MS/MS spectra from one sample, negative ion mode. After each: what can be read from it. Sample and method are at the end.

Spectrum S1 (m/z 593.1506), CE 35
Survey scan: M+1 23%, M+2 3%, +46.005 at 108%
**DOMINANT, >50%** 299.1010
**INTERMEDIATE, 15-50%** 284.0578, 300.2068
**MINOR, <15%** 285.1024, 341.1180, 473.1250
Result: Composition C27H29O15-; not identified further. A better scan would help confirm this. tR 46.6 min.

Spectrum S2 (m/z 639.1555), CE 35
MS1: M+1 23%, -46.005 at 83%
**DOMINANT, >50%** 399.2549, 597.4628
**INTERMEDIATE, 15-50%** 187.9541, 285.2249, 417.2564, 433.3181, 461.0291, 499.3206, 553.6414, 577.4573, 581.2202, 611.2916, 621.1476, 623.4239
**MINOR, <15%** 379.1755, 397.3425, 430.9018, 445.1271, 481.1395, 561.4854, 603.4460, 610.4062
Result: Best ion formula, uncertain: C28H31O17-. Much of the strong signal is not assigned to this ion. tR 46.7 min.

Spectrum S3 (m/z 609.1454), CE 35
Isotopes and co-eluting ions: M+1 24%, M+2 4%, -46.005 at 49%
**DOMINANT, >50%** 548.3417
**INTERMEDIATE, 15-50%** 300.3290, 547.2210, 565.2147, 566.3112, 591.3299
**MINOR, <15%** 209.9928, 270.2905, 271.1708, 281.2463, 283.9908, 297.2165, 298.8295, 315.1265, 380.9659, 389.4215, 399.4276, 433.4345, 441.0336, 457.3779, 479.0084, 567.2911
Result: Best ion formula, uncertain: C27H29O16-. Much of the strong signal is not assigned to this ion. tR 46.8 min.

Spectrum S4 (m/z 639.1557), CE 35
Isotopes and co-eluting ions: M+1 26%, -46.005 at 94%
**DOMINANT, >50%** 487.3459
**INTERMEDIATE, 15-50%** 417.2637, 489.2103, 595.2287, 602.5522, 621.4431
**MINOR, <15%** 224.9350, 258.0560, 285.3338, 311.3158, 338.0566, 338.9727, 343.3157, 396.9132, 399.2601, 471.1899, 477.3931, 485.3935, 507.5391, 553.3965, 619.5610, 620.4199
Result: Best ion formula, uncertain: C28H31O17-. A better scan would help confirm this. Much of the strong signal is not assigned to this ion. tR 46.8 min.

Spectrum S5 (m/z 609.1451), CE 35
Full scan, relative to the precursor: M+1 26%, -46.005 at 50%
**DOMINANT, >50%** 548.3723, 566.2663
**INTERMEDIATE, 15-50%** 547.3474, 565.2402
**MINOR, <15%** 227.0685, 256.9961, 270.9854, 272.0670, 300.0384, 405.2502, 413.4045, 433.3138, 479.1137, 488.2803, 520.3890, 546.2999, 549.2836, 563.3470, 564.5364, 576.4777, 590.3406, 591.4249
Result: Best ion formula, uncertain: C27H29O16-. Much of the strong signal is not assigned to this ion. tR 46.8 min.

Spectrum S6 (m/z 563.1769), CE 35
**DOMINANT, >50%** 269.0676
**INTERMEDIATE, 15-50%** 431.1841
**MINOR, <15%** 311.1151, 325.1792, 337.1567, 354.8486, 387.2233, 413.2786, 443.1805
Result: Candidate ion formulas, none certain: C19H37N2O13P2- (score 0.25, explains 90%). The spectrum may be mixed. tR 46.9 min.

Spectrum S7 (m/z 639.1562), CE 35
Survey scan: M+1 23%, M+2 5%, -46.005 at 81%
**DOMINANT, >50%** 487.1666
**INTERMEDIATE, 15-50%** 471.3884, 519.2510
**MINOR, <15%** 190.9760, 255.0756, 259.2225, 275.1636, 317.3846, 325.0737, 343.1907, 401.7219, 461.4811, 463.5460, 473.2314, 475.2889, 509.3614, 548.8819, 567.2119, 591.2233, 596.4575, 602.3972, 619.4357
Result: Best ion formula, uncertain: C28H31O17-. A better scan would help confirm this. Much of the strong signal is not assigned to this ion. tR 46.9 min.

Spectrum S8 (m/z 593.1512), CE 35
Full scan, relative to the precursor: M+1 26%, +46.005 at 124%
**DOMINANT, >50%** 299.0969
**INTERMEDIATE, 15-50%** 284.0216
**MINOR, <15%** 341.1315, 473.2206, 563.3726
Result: Best ion formula, uncertain: C27H29O15-. A better scan would help confirm this. tR 46.9 min.

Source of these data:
Listed for the study as a whole: Petroselinum crispum, blank sample
MS platform: LTQ-FT (Thermo Fisher Scientific)
Sample metadata: tissue: root; cultivar: Paramount; treatment: cultivation shelf grown, 15N labeled; organism: Petroselinum crispum
Study: LC-MS analysis of parsley
